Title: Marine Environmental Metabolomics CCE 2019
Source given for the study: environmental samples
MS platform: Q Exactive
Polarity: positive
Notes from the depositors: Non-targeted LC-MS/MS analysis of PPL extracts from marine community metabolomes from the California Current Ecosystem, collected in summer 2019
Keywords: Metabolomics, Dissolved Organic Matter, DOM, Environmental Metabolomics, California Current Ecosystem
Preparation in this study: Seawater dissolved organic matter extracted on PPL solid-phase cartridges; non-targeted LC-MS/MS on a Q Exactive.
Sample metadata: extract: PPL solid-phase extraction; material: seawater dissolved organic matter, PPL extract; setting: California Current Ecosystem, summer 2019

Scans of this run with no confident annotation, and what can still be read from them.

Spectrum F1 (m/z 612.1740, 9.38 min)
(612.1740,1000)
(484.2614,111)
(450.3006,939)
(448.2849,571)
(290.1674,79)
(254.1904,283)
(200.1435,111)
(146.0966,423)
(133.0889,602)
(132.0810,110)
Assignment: Fragments with one fitting formula: 146.0966 C10H12N+, 132.0810 C9H10N+. No confident formula. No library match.

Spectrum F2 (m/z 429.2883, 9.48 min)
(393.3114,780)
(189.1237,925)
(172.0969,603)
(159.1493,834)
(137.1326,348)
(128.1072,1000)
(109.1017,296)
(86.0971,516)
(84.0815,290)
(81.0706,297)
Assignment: Neutral losses: HCl to 393.3114. Fragments with one fitting formula: 159.1493 C8H19N2O+, 137.1326 C10H17+, 128.1072 C7H14NO+, 109.1017 C8H13+, 86.0971 C5H12N+, 84.0815 C5H10N+, 81.0706 C6H9+. Possible markers: 86.0971 (leucine or isoleucine immonium), 84.0815 (lysine or pipecolate immonium). No confident formula. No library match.

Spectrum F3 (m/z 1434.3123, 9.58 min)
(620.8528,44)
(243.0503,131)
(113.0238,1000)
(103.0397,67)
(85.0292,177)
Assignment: Fragments with one fitting formula: 113.0238 C5H5O3+, 103.0397 C4H7O3+, 85.0292 C4H5O2+. No confident formula. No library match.

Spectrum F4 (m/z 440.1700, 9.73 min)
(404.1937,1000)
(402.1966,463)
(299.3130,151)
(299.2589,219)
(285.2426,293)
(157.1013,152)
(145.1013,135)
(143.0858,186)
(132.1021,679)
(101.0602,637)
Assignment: Neutral losses: HCl to 404.1937. Fragments with one fitting formula: 157.1013 C12H13+, 143.0858 C11H11+, 132.1021 C6H14NO2+, 101.0602 C5H9O2+. No confident formula. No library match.

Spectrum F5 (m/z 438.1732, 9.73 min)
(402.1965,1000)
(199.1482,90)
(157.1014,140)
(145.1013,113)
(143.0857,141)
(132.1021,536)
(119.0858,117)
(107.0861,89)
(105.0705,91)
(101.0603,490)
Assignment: Neutral losses: HCl to 402.1965. Fragments with one fitting formula: 157.1014 C12H13+, 143.0857 C11H11+, 132.1021 C6H14NO2+, 119.0858 C9H11+, 107.0861 C8H11+, 105.0705 C8H9+, 101.0603 C5H9O2+. No confident formula. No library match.

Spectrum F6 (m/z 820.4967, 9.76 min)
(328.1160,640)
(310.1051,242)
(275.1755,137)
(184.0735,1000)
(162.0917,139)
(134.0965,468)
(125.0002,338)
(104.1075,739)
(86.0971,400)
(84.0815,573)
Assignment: Fragments with one fitting formula: 134.0965 C9H12N+, 104.1075 C5H14NO+, 86.0971 C5H12N+, 84.0815 C5H10N+. Possible markers: 104.1075 (choline), 84.0815 (lysine or pipecolate immonium). No confident formula. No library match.

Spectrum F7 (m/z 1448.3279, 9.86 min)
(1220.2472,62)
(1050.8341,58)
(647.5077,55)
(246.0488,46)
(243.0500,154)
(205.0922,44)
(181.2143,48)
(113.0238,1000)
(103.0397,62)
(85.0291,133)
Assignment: Fragments with one fitting formula: 113.0238 C5H5O3+, 103.0397 C4H7O3+, 85.0291 C4H5O2+. No confident formula. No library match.

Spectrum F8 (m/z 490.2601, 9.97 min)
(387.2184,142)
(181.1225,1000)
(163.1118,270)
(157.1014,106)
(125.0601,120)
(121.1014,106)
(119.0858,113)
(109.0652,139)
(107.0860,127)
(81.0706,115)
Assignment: Fragments with one fitting formula: 163.1118 C11H15O+, 157.1014 C12H13+, 125.0601 C7H9O2+, 121.1014 C9H13+, 119.0858 C9H11+, 109.0652 C7H9O+, 107.0860 C8H11+, 81.0706 C6H9+. Candidate ion formulas, none certain: C30H36NO5+ (score 0.21, explains 100%). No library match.

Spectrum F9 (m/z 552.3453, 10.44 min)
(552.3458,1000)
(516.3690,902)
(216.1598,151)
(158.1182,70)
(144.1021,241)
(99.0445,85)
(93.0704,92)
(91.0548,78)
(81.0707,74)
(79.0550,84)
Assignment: Neutral losses: HCl to 516.3690. Fragments with one fitting formula: 158.1182 C8H16NO2+, 144.1021 C7H14NO2+, 99.0445 C5H7O2+, 93.0704 C7H9+, 91.0548 C7H7+, 81.0707 C6H9+, 79.0550 C6H7+. No confident formula. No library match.

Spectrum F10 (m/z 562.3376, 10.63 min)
(527.3011,1000) (C31H43O7+ (H2O + NH3 lost))
(471.2369,169)
(415.1737,216)
(331.1546,438) (C19H23O5+)
(237.1104,276)
(209.1173,229) (C12H17O3+)
(144.0658,195) (C6H10NO3+)
(131.0855,185) (C10H11+)
(107.0861,165) (C8H11+)
(81.0707,206) (C6H9+)
Assignment: Tentative composition C31H48NO8+. Confidence 0.81.

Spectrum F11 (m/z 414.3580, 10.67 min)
(414.3578,288) (precursor)
(271.1542,173)
(165.0912,84) (C10H13O2+)
(133.0861,42)
(121.0651,139) (C8H9O+)
(99.0446,1000) (C5H7O2+)
(93.0705,42) (C7H9+)
(89.0603,89)
(85.1018,47) (C6H13+)
Assignment: Likely formula C24H48NO4 ([M]+, ion C24H48NO4+). Confidence 0.79.

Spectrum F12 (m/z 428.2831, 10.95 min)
(311.2947,1000) (C20H39O2+)
(135.1171,138) (C10H15+)
(121.1018,156) (C9H13+)
(119.0861,124) (C9H11+)
(109.1016,191) (C8H13+)
(107.0860,119) (C8H11+)
(99.0446,358) (C5H7O2+)
(98.9846,120)
(95.0861,240) (C7H11+)
(81.0705,224) (C6H9+)
Assignment: Tentative composition C23H42NO4S+. Confidence 0.59.

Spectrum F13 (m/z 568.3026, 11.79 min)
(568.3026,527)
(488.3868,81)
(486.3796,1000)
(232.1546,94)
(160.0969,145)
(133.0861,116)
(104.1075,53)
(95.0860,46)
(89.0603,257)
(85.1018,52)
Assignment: Fragments with one fitting formula: 160.0969 C7H14NO3+, 133.0861 C6H13O3+, 104.1075 C5H14NO+, 89.0603 C4H9O2+, 85.1018 C6H13+. Possible markers: 89.0603 (polyethylene glycol unit). No confident formula. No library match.

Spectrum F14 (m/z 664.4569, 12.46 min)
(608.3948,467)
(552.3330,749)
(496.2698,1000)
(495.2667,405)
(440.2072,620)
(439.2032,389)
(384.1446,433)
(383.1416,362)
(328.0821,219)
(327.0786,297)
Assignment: Ion formula C42H64O4P+; adduct and structure open. What was isolated is the M+1 isotope of that ion.

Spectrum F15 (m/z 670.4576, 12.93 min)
(525.4061,550) (C33H53N2O3+)
(521.3783,579) (C38H49O+)
(493.3799,538) (C32H49N2O2+)
(475.3709,672) (C32H47N2O+)
(135.1169,422) (C10H15+)
(121.1016,600) (C9H13+)
(109.1016,504) (C8H13+)
(107.0861,438) (C8H11+)
(95.0860,1000) (C7H11+)
(81.0706,883) (C6H9+)
Assignment: Tentative composition C42H60N3O4+. Confidence 0.56.
